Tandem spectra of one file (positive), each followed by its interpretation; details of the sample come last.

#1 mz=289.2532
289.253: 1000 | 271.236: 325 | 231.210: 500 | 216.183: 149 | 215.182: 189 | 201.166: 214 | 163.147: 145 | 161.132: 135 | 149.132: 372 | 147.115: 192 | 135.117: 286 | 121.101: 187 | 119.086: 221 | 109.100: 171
The ion is C20H33O+. Retention 6.0 min.

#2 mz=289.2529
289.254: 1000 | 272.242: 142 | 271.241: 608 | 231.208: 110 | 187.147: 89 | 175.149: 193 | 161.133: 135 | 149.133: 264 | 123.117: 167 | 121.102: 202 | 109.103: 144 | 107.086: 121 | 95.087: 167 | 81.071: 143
The ion is C20H33O+. A better scan would help confirm this. Confidence 0.97. Retention 6.0 min.
Peak formulas, by exact mass: 289.254 C20H33O+ precursor; 175.149 C13H19+; 161.133 C12H17+; 149.133 C11H17+; 123.117 C9H15+; 121.102 C9H13+; 107.086 C8H11+; 81.071 C6H9+

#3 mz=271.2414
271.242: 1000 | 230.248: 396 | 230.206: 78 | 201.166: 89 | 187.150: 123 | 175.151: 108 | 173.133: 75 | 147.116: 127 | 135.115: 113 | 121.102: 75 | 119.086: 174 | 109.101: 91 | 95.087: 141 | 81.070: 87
Ion formula probably C20H31+. Retention 6.0 min.

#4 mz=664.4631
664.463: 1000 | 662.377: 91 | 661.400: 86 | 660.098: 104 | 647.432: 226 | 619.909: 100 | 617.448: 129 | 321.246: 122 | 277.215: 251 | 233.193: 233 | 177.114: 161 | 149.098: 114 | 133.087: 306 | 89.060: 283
Ion formula probably C34H66NO11+. Retention 6.0 min.

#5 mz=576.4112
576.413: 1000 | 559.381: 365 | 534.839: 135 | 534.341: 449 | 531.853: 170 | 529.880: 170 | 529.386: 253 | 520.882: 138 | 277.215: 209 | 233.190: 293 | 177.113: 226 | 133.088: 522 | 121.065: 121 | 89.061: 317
Ion formula probably C30H58NO9+. Retention 6.0 min.

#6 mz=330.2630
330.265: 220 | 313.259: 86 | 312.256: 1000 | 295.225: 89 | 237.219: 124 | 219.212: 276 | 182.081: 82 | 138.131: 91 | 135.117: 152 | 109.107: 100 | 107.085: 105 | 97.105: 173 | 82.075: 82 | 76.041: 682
The ion is C18H36NO4+. A better scan would help confirm this. Retention 6.0 min.

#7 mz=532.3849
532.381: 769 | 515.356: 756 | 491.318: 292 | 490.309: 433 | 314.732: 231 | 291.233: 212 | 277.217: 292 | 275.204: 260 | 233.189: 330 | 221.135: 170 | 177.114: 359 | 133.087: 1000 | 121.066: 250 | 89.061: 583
Fragments with one fitting formula: 133.087 C6H13O3+. Often a marker: 133.087 (polyethylene glycol unit); isomers are possible. Formula: undetermined. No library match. Retention 6.0 min.

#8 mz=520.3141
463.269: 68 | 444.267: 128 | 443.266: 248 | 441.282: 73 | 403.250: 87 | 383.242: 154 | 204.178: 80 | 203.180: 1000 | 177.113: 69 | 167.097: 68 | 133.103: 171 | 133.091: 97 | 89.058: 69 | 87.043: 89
The ion is C25H46NO10+. A better scan would help confirm this. Confidence 0.91. Retention 6.1 min.
Peak formulas, by exact mass: 443.266 C23H39O8+; 403.250 C24H35O5+; 203.180 C15H23+; 177.113 C8H17O4+

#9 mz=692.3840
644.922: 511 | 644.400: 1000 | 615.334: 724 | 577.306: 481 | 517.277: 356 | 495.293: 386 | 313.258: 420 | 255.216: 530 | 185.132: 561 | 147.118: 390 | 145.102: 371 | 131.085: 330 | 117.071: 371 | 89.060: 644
Ion formula probably C33H58NO14+. A better scan would help confirm this. Retention 6.1 min.

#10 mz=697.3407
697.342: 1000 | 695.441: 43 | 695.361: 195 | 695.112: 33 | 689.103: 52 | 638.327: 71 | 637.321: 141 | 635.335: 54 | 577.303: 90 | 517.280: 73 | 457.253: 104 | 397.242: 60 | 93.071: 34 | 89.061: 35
Ion formula probably C33H54NaO14+. A better scan would help confirm this. Retention 6.1 min.

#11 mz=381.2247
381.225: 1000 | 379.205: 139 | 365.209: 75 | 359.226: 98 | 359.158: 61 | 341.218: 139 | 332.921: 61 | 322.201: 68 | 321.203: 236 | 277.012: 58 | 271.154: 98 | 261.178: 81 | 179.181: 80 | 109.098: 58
Ion formula probably C19H34NaO6+. A better scan would help confirm this. Retention 6.1 min.

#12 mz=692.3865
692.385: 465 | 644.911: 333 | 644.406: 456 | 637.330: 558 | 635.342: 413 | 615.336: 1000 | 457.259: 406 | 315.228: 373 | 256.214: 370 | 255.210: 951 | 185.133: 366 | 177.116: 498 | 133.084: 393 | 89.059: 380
Ion formula probably C33H58NO14+. A better scan would help confirm this. Retention 6.1 min.

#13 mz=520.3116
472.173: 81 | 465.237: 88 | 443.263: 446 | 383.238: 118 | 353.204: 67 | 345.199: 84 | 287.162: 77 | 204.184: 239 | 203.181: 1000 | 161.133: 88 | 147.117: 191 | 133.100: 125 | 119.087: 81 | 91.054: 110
The ion is C25H46NO10+. A better scan would help confirm this. Confidence 0.92. Retention 6.1 min.
Peak formulas, by exact mass: 203.181 C15H23+; 161.133 C12H17+; 147.117 C11H15+; 119.087 C9H11+; 91.054 C7H7+

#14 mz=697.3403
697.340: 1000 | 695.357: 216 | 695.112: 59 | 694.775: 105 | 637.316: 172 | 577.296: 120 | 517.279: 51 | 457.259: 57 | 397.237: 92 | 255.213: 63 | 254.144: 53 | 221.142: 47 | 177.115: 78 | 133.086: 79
Ion formula probably C33H54NaO14+. A better scan would help confirm this. Retention 6.1 min.

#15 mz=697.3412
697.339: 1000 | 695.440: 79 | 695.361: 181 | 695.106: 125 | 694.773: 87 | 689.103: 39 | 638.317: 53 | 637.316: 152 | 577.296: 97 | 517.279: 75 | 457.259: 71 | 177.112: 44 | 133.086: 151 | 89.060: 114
Ion formula probably C33H54NaO14+. A better scan would help confirm this. Retention 6.1 min.

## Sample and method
Sample origin: Homo sapiens
Instrument: maXis
Study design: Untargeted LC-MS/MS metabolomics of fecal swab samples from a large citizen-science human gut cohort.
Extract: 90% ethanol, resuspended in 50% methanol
Material: feces
Clinical group: unhealthy (not otherwise specified)
Data set: AmericanGut3K dataset
MassIVE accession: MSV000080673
